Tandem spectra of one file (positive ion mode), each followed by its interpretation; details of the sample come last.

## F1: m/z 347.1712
110.072	4
116.069	8
118.064	6	C8H8N+
120.080	17	C8H10N+
130.067	5
132.081	5	C9H10N+
144.078	8
146.059	20	C9H8NO+
159.092	17	C10H11N2+ loss of C7H12N2O4
170.056	5
187.106	9	C8H15N2O3+ loss of C9H8N2O
188.071	100	C11H10NO2+ loss of C6H13N3O2
189.072	7
205.095	10	C11H13N2O2+ loss of C6H10N2O2
207.115	7
276.133	5	C14H18N3O3+ loss of C3H5NO
[M+H]+ of C17H22N4O4; probably CC(N)C(=O)NC(C)C(=O)NC(Cc1c[nH]c2ccccc12)C(=O)O or a near isomer. Eluted at 2.5 min.
Structure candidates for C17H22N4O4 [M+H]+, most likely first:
CC(N)C(=O)NC(C)C(=O)NC(Cc1c[nH]c2ccccc12)C(=O)O: 0.72
something else: 0.28

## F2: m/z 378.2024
72.080	5	C4H10N+
91.053	5	C7H7+
116.070	16	C5H10NO2+
136.075	100	C8H10NO+
137.077	8
235.144	17
279.135	9
[M+H]+ of C19H27N3O5; probably Tyr-Val-Pro, CC(C)C(NC(=O)C(N)Cc1ccc(O)cc1)C(=O)N1CCCC1C(=O)O or a near isomer. Eluted at 1.6 min.
Structure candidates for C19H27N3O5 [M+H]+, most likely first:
Tyr-Val-Pro, CC(C)C(NC(=O)C(N)Cc1ccc(O)cc1)C(=O)N1CCCC1C(=O)O: 0.78
something else: 0.22

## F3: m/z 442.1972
86.096	3
103.053	5	C8H7+
120.080	100	C8H10N+
121.084	10
148.060	7	C5H10NO4+
155.079	3
215.135	2
267.149	17	C17H19N2O+ loss of C6H9NO5
268.157	3
295.132	11	C19H19O3+ loss of C4H9N3O3
C23H28N3O6+; most likely C23H27N3O6 as [M+H]+. No structure assigned. Eluted at 2.9 min.
Structure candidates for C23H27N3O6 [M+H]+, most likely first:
Phe-Phe-Glu, NC(Cc1ccccc1)C(=O)NC(Cc1ccccc1)C(=O)NC(CCC(=O)O)C(=O)O: 0.38
Phe-Glu-Phe, NC(Cc1ccccc1)C(=O)NC(CCC(=O)O)C(=O)NC(Cc1ccccc1)C(=O)O: 0.03
something else: 0.59

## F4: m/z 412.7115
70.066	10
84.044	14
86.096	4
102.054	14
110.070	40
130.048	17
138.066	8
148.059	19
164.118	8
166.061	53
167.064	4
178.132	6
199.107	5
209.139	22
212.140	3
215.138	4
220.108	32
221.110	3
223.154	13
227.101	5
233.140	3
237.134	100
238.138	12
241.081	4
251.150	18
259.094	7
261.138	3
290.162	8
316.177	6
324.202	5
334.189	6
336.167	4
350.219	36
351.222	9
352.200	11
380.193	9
Small ions: 130.048 C5H8NO3+, 110.070 C5H8N3+, 102.054 C4H8NO2+, 84.044 C4H6NO+, 70.066 C4H8N+. Commonly read as 110.070 (histidine immonium), though other structures fit. No confident formula. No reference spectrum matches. Eluted at 2.7 min.

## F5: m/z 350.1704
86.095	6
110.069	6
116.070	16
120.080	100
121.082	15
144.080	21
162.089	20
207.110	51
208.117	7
Small ions: 144.080 C10H10N+, 120.080 C8H10N+, 116.070 C5H10NO2+. Commonly read as 120.080 (phenylalanine immonium), though other structures fit. No confident formula. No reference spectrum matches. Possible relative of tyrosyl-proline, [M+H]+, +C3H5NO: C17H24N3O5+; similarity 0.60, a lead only. Eluted at 2.7 min.

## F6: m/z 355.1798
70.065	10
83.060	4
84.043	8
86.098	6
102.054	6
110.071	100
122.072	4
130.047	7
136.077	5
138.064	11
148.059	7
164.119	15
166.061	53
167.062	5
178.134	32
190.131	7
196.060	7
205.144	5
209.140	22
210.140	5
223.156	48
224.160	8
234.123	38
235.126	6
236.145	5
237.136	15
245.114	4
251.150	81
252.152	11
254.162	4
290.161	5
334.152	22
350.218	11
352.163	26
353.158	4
Small ions: 110.071 C5H8N3+, 102.054 C4H8NO2+, 84.043 C4H6NO+, 70.065 C4H8N+. Commonly read as 110.071 (histidine immonium), though other structures fit. No confident formula. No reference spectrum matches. Eluted at 2.4 min.

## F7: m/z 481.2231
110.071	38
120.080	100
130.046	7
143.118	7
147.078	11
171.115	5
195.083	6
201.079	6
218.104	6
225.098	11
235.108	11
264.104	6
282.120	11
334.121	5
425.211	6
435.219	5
Small ions: 143.118 C7H15N2O+, 120.080 C8H10N+. Commonly read as 120.080 (phenylalanine immonium), though other structures fit. No confident formula. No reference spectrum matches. Eluted at 2.7 min.

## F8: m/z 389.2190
86.097	21	C5H12N+
132.083	4
144.079	6
146.059	25	C9H8NO+
147.063	3
157.132	31	C8H17N2O+
158.138	3
159.091	17	C10H11N2+
160.074	2
185.124	2
188.070	100	C11H10NO2+
189.074	11
205.097	13	C11H13N2O2+ loss of C9H16N2O2
[M+H]+ of C20H28N4O4; a weak lead is CC(C)CC(NC(=O)C(C)N)C(=O)NC(Cc1c[nH]c2ccccc12)C(=O)O or something close to it. Eluted at 3.4 min.
Structure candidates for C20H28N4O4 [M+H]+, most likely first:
CC(C)CC(NC(=O)C(C)N)C(=O)NC(Cc1c[nH]c2ccccc12)C(=O)O: 0.31
CCC(C)C(NC(=O)C(C)N)C(=O)NC(Cc1c[nH]c2ccccc12)C(=O)O: 0.04
something else: 0.65

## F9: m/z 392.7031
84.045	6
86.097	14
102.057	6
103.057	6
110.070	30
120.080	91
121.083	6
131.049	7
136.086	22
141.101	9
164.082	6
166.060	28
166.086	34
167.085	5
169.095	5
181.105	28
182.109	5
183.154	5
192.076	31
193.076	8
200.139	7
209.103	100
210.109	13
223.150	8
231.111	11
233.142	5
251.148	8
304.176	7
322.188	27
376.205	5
Small ions: 166.086 C9H12NO2+, 136.086 C7H10N3+, 120.080 C8H10N+, 110.070 C5H8N3+, 86.097 C5H12N+, 84.045 C4H6NO+. Commonly read as 120.080 (phenylalanine immonium), 110.070 (histidine immonium), though other structures fit. No confident formula. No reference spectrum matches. Eluted at 3.2 min.

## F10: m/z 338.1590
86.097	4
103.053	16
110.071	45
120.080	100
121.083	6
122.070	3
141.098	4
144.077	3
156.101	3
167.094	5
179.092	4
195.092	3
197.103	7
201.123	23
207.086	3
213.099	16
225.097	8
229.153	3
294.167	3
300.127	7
Small ions: 120.080 C8H10N+, 103.053 C8H7+. Commonly read as 120.080 (phenylalanine immonium), though other structures fit. No confident formula. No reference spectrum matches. Eluted at 2.7 min.

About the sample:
Organism or sample type: Homo sapiens
Acquired on: impact
Sample: clinical group: Crohn's disease; material: feces; treatment: surgery (ileocolonic resection or colectomy)
Project: SEED Grants - IBD Fecal
